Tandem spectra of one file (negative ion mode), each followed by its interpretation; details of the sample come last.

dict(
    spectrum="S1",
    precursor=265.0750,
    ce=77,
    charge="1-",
    peakList=[(59.0140, 100, "C2H3O2-"), (121.0889, 54), (96.9599, 20, "HO4S-"), (260.8865, 12)]
)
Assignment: Ion C10H17O6S-, likely [M-H]- of C10H18O6S; structure open. This scan alone may not settle the call. Confidence 0.73. Observed at 412 s.

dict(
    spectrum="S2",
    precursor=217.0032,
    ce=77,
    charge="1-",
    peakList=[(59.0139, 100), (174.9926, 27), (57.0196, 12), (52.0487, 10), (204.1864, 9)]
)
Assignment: Precursor loses C2H2O to 174.9926. No formula scored well. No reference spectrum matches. Observed at 410 s.

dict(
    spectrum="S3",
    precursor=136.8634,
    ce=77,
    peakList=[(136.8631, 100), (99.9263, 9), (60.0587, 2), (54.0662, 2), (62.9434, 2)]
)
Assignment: Likely inorganic or metal-containing ion. This scan alone may not settle the call. Confidence 0.74. The spectrum may be mixed. Observed at 410 s.

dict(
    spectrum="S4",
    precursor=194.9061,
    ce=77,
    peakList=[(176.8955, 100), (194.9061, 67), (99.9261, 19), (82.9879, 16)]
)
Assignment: Likely inorganic or metal-containing ion. This scan alone may not settle the call. Confidence 0.78. Observed at 413 s.

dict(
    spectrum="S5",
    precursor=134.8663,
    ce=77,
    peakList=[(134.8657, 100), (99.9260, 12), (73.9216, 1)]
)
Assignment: Likely inorganic or metal-containing ion. This scan alone may not settle the call. Confidence 0.78. The spectrum may be mixed. Observed at 413 s.

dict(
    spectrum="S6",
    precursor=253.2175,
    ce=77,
    peakList=[(253.2183, 100, "C16H29O2- (precursor)"), (209.1557, 19, "C13H21O2- (C3H8 lost)"), (90.9465, 6), (61.0261, 6)]
)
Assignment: A weak lead: FA 16:1, C16H30O2, [M-H]-. Confidence 0.52. Observed at 415 s.

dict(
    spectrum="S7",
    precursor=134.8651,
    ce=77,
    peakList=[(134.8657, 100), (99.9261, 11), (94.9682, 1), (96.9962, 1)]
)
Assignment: Likely inorganic or metal-containing ion. This scan alone may not settle the call. Confidence 0.78. The spectrum may be mixed. Observed at 410 s.

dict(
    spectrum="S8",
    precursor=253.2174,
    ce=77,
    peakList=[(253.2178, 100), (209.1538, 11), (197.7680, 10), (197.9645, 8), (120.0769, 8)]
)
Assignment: Ion formula C16H29O2-; adduct and structure open. This scan alone may not settle the call. Observed at 411 s.

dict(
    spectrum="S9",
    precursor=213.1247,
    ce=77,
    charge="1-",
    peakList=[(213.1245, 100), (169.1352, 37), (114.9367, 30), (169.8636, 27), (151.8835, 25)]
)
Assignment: Ion C10H17N2O3-, likely [M-H]- of C10H18N2O3; structure open. Observed at 414 s.

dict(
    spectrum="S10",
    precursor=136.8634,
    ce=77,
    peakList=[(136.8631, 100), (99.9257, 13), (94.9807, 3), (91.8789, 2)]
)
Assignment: Likely inorganic or metal-containing ion. This scan alone may not settle the call. Confidence 0.77. The spectrum may be mixed. Observed at 417 s.

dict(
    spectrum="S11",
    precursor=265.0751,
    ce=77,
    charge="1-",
    peakList=[(59.0139, 100, "C2H3O2-"), (121.0890, 65), (96.9604, 20, "HO4S-"), (164.1600, 16), (77.9185, 15)]
)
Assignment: Ion formula probably C10H17O6S-. This scan alone may not settle the call. Confidence 0.78. Observed at 416 s.

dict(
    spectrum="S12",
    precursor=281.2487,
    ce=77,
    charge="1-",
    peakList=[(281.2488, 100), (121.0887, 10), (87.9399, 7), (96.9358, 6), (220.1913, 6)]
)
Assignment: Ion formula C18H33O2-; adduct and structure open. Observed at 411 s.

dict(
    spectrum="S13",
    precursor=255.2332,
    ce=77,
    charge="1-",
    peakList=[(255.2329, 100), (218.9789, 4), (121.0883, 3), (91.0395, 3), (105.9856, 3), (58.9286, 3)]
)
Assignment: Ion formula probably C16H31O2-. Observed at 416 s.

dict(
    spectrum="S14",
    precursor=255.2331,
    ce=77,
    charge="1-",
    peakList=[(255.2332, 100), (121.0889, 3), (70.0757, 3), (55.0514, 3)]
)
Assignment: Ion formula C16H31O2-; adduct and structure open. Observed at 410 s.

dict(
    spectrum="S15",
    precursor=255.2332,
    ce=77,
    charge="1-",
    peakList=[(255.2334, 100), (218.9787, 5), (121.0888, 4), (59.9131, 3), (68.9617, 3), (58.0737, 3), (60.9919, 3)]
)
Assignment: Ion formula probably C16H31O2-. Observed at 413 s.

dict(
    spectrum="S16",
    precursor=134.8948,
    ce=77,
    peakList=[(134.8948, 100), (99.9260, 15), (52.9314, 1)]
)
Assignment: Likely inorganic or metal-containing ion. This scan alone may not settle the call. Confidence 0.78. The spectrum may be mixed. Observed at 419 s.

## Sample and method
Source: Escherichia coli
Instrument: Thermo Orbitrap Exploris 240
Strain: clinical isolate
Material: bacterial cell pellet
Time: 0 h
Dose: 4x MIC
Dataset: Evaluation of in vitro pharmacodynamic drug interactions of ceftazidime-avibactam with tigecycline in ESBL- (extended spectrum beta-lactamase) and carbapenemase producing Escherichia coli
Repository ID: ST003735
